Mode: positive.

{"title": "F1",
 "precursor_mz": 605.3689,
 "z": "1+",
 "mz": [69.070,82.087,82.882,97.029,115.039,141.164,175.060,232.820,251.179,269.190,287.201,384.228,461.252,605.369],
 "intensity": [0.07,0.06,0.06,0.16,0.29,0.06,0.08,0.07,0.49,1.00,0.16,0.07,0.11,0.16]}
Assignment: Ion C34H53O9+, likely [M+H]+ of C34H52O9; structure open. Likely class: Steroids and steroid derivatives. (p = 0.81). RT 391 s.
Peaks:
- 69.070 = C5H9+
- 97.029 = C5H5O2+
- 115.039 = C5H7O3+
- 141.164 = C10H21+
- 175.060 = C7H11O5+
- 251.179 = C19H23+
- 269.190 = C19H25O+
- 287.201 = C19H27O2+
- 461.252 = C26H37O7+
- 605.369 = precursor

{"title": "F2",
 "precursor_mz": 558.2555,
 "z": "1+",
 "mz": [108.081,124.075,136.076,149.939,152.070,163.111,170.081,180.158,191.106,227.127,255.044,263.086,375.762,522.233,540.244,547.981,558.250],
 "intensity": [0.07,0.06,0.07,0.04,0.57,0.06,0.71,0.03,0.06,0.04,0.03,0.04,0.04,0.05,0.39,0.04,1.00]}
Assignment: Neutral losses: H2O to 540.244. Fragments with one fitting formula: 170.081 C8H12NO3+, 136.076 C8H10NO+, 108.081 C7H10N+. RT 252 s.

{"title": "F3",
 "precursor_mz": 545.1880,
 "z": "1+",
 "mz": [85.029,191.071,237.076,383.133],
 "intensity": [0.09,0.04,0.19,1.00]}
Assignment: Ion C24H33O14+, likely [M+H]+ of C24H32O14; structure open. (p = 0.82). RT 333 s.
Peaks:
- 85.029 = C4H5O2+
- 191.071 = C11H11O3+
- 237.076 = C12H13O5+
- 383.133 = C18H23O9+

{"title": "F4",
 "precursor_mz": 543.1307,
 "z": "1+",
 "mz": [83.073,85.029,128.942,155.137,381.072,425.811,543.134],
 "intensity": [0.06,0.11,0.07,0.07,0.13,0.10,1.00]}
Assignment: Best ion formula, uncertain: C18H32KO16+. This scan alone may not settle the call. RT 110 s.

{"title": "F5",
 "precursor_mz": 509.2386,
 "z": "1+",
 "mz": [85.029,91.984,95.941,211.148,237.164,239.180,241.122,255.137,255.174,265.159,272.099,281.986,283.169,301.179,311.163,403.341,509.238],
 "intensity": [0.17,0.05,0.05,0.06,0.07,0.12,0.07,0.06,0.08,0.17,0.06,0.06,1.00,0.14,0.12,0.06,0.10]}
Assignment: Best ion formula, uncertain: C26H37O10+. (p = 0.84). RT 262 s.
Peaks:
- 85.029 = C4H5O2+
- 211.148 = C16H19+
- 237.164 = C18H21+
- 239.180 = C18H23+
- 241.122 = C16H17O2+
- 255.174 = C18H23O+
- 265.159 = C19H21O+
- 283.169 = C19H23O2+
- 301.179 = C19H25O3+
- 509.238 = precursor

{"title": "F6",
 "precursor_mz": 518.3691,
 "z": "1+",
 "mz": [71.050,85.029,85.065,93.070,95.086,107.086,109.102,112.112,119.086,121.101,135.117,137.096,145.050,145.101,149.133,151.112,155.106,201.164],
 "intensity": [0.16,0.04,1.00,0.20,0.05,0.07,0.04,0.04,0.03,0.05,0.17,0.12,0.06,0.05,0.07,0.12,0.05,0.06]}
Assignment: Tentative formulas, best first: C27H52NO8+, score 0.80. Under C27H52NO8+: main product ions: 201.164 C15H21+, 155.106 C9H15O2+, 151.112 C10H15O+, 149.133 C11H17+, 145.101 C11H13+, 145.050 C6H9O4+, 137.096 C9H13O+, 135.117 C10H15+, 121.101 C9H13+, 109.102 C8H13+, 107.086 C8H11+, 95.086 C7H11+, 93.070 C7H9+, 85.065 C5H9O+, 71.050 C4H7O+. RT 388 s.

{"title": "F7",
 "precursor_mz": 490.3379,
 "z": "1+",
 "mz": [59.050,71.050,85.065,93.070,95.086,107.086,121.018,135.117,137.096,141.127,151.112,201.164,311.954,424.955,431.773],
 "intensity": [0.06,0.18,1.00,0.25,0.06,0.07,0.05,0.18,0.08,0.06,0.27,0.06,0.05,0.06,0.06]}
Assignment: Tentative formulas, best first: C25H48NO8+, score 0.78. Under C25H48NO8+: assigned ions: 201.164 C15H21+, 151.112 C10H15O+, 141.127 C9H17O+, 137.096 C9H13O+, 135.117 C10H15+, 107.086 C8H11+, 95.086 C7H11+, 93.070 C7H9+, 85.065 C5H9O+, 71.050 C4H7O+, 59.050 C3H7O+. RT 388 s.

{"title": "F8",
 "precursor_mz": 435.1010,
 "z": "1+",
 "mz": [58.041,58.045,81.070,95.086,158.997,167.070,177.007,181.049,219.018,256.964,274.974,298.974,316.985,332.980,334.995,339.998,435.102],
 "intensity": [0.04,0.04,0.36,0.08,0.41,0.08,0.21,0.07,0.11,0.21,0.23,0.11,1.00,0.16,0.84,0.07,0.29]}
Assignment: Fragments with one fitting formula: 95.086 C7H11+, 81.070 C6H9+. RT 343 s.

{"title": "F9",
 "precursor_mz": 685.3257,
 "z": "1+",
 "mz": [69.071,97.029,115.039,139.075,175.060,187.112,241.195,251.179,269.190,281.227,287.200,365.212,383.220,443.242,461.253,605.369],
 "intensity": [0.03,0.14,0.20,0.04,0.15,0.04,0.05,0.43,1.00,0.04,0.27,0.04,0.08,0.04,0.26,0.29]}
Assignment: Ion C34H53O12S+, likely [M+H]+ of C34H52O12S; structure open. (p = 0.71). RT 385 s.
Peaks:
- 97.029 = C5H5O2+
- 115.039 = C5H7O3+
- 139.075 = C8H11O2+
- 175.060 = C7H11O5+
- 241.195 = C18H25+
- 251.179 = C19H23+
- 269.190 = C19H25O+
- 287.200 = C19H27O2+
- 443.242 = C26H35O6+
- 461.253 = C26H37O7+
- 605.369 = C34H53O9+ (loss of SO3)

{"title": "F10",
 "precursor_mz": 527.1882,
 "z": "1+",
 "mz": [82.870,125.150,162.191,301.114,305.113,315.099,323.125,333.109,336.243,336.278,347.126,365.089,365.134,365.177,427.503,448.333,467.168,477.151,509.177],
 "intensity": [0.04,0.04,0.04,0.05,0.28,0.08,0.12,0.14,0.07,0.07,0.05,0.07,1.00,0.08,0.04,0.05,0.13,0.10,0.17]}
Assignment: Neutral losses: H2O to 509.177, C2H4O2 to 467.168, C6H10O5 to 365.134. Tentative formulas, best first: C24H35N2O7S2+, score 0.31. RT 223 s.

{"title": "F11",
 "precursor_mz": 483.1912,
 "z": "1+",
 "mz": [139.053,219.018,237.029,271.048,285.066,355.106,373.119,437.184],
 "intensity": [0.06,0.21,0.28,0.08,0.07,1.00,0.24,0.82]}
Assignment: Tentative formulas, best first: C21H31N4O7S+, score 0.24. RT 349 s.

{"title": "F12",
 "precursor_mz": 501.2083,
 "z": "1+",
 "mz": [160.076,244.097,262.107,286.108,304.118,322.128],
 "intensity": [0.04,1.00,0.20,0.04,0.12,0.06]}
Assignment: Tentative formulas, best first: C22H33N2O11+, score 0.55. Under C22H33N2O11+: main product ions: 322.128 C16H20NO6+, 304.118 C16H18NO5+, 262.107 C14H16NO4+, 244.097 C14H14NO3+, 160.076 C10H10NO+. RT 227 s.

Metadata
Species: Aloiampelos ciliaris
MS platform: Orbitrap Fusion
Material: leaf
Setting: botanical garden, adult live plants
Project: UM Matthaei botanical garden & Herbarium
